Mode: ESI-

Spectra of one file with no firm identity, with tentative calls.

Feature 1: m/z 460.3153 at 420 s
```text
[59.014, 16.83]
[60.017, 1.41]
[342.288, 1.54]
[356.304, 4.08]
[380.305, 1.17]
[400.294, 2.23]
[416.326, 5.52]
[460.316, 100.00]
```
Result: Composition C28H43O5-; not identified further. Class: Steroids and steroid derivatives. The selected precursor is its M+1 isotope peak. Confidence 0.98.

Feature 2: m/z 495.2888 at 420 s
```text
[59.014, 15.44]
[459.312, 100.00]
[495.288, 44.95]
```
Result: Best ion formula, uncertain: C28H44ClO5-. Confidence 0.83.
Assigned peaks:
- 59.014: C2H3O2-
- 459.312: C28H43O5- (HCl lost)
- 495.288: precursor

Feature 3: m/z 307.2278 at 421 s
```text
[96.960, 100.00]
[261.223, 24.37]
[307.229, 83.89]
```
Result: Best ion formula, uncertain: C19H31O3-.
